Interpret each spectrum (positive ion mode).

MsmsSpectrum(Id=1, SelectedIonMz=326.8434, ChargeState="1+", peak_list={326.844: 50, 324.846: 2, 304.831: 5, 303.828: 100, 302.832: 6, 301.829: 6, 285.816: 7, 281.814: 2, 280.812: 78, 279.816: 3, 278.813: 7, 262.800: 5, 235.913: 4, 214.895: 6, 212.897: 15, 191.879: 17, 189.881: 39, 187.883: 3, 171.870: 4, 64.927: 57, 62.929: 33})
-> Likely inorganic or metal-containing ion. Retention time: 1906 s. CE 53.

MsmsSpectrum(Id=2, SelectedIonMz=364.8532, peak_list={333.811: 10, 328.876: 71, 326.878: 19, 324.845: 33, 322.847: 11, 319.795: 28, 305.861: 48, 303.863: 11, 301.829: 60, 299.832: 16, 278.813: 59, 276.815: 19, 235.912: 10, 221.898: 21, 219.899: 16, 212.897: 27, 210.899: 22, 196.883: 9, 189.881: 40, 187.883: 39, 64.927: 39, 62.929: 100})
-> Likely inorganic or metal-containing ion. Retention time: 1906 s. CE 53.

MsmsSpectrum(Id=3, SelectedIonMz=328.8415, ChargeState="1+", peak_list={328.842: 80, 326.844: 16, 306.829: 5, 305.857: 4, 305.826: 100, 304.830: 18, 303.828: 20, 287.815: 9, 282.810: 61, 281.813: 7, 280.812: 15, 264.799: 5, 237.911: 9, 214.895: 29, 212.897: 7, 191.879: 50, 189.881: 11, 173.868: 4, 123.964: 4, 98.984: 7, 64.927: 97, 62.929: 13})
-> Likely inorganic or metal-containing ion. Retention time: 1906 s. CE 53.

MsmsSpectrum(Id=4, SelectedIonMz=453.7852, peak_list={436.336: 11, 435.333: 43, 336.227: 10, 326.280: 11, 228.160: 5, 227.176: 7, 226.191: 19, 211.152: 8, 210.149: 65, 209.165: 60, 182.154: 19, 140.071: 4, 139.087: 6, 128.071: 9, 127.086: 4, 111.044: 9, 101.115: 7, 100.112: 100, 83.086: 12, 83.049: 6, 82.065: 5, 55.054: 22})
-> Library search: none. No confident formula. Low-mass fragments fit 139.087 C7H11N2O+, 128.071 C6H10NO2+, 111.044 C6H7O2+, 100.112 C6H14N+, 83.086 C6H11+, 83.049 C5H7O+, 82.065 C5H8N+, 55.054 C4H7+. The spectrum may be mixed. Retention time: 1907 s. CE 53.

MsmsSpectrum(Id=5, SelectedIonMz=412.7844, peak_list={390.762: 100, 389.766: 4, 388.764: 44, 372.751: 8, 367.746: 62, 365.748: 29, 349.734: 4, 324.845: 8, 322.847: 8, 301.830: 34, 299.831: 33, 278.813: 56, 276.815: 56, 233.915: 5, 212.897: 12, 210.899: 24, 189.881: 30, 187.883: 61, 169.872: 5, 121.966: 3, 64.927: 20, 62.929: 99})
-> Likely inorganic or metal-containing ion. Retention time: 1907 s. CE 53.

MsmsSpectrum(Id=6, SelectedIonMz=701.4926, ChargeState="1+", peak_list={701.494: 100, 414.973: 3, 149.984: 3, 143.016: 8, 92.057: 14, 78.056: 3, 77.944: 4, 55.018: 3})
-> Best ion formula, uncertain: C36H66N6NaO6+. This ion alone may not settle the call. Retention time: 1907 s. CE 53.

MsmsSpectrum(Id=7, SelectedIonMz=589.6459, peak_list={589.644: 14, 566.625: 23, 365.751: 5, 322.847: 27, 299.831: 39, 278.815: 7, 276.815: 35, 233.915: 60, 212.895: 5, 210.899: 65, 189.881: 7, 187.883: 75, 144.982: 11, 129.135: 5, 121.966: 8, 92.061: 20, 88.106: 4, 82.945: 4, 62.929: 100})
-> Likely inorganic or metal-containing ion. Retention time: 1907 s. CE 53.

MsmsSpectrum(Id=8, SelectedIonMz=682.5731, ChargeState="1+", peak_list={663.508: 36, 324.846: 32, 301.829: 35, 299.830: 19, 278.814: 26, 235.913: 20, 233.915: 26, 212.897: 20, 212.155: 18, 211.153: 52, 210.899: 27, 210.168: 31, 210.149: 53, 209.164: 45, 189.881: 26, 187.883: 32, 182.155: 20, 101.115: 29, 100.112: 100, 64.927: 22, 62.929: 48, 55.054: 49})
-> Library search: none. No confident formula. Low-mass fragments fit 100.112 C6H14N+, 55.054 C4H7+. Retention time: 1907 s. CE 53.

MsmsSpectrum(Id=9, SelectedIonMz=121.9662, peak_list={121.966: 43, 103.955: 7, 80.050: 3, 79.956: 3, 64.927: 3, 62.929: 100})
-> Likely inorganic or metal-containing ion. Retention time: 1908 s. CE 53.

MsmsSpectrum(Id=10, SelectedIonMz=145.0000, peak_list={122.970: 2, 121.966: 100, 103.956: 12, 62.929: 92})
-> Likely inorganic or metal-containing ion. The spectrum may be mixed. Retention time: 1908 s. CE 53.

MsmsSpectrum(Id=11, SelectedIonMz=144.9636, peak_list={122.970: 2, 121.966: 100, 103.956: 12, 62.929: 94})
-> Likely inorganic or metal-containing ion. The spectrum may be mixed. Retention time: 1908 s. CE 53.

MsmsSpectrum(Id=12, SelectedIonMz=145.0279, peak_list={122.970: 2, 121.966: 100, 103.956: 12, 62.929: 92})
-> Likely inorganic or metal-containing ion. The spectrum may be mixed. Retention time: 1908 s. CE 53.

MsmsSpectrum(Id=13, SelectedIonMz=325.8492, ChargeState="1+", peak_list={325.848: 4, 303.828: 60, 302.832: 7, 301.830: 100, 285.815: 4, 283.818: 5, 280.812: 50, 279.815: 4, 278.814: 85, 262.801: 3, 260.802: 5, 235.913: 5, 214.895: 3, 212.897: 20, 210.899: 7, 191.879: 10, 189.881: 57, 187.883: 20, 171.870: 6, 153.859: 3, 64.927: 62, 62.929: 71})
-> Likely inorganic or metal-containing ion. Retention time: 1910 s. CE 53.

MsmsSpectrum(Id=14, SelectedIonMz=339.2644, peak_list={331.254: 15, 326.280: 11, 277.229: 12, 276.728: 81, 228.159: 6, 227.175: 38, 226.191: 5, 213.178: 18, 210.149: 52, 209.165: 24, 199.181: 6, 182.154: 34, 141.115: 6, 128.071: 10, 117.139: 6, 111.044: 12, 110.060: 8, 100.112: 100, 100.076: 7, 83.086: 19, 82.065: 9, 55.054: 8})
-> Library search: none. No confident formula. Low-mass fragments fit 128.071 C6H10NO2+, 117.139 C6H17N2+, 111.044 C6H7O2+, 110.060 C6H8NO+, 100.112 C6H14N+, 100.076 C5H10NO+, 83.086 C6H11+, 82.065 C5H8N+, 55.054 C4H7+. Retention time: 1910 s. CE 53.

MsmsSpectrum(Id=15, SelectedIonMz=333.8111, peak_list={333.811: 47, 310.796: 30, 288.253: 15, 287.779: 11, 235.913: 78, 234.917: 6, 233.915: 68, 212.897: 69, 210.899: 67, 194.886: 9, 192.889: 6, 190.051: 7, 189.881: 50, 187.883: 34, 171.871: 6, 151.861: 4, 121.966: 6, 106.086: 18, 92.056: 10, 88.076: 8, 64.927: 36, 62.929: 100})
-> Likely inorganic or metal-containing ion. Retention time: 1910 s. CE 53.

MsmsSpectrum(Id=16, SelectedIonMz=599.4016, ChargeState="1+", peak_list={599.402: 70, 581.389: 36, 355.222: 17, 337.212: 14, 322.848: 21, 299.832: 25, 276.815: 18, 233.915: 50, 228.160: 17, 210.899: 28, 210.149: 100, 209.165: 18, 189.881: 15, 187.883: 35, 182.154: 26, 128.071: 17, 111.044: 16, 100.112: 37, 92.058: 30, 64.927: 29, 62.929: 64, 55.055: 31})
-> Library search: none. No confident formula. Low-mass fragments fit 128.071 C6H10NO2+, 111.044 C6H7O2+, 100.112 C6H14N+, 55.055 C4H7+. Retention time: 1911 s. CE 53.

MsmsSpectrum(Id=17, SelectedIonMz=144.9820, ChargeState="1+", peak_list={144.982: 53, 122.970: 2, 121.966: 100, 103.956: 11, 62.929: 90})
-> Likely inorganic or metal-containing ion. Retention time: 1912 s. CE 53.

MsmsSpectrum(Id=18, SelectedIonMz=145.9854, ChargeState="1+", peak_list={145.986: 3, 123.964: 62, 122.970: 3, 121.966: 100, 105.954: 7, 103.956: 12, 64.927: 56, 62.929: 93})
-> Likely inorganic or metal-containing ion. Retention time: 1912 s. CE 53.

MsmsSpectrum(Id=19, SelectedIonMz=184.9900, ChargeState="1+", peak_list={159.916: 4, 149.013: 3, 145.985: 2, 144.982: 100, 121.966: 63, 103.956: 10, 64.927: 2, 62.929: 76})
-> Likely inorganic or metal-containing ion. Retention time: 1912 s. CE 53.

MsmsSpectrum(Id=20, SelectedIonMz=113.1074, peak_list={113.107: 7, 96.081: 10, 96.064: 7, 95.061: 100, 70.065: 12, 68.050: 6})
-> Best ion formula, uncertain: C6H13N2+. The call may need more than this one scan. Some main peaks are unassigned, so the spectrum may be mixed. Retention time: 1913 s. CE 53.

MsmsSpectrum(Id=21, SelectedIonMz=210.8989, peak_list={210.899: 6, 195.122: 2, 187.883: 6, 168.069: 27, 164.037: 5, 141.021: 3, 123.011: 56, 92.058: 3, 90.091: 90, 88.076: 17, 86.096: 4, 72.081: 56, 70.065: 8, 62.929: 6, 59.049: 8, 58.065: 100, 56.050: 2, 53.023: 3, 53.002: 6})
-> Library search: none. No confident formula. Retention time: 1913 s. CE 53.

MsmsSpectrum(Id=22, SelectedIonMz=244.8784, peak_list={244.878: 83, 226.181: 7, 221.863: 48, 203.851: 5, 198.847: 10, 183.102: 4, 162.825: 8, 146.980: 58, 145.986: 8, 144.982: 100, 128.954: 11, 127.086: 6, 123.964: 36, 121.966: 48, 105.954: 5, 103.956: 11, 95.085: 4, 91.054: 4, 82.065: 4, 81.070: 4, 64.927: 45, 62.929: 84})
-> Likely inorganic or metal-containing ion. Retention time: 1913 s. CE 53.

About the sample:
Acquired on: Thermo Q Exactive Orbitrap
Run type: pooled QC
Method: MS/MS positive mode
This injection: chromatography: HILIC; SeQuant ZIC-pHILIC (150 x 4.2 mm, 5 um); material: Cultured cells
Data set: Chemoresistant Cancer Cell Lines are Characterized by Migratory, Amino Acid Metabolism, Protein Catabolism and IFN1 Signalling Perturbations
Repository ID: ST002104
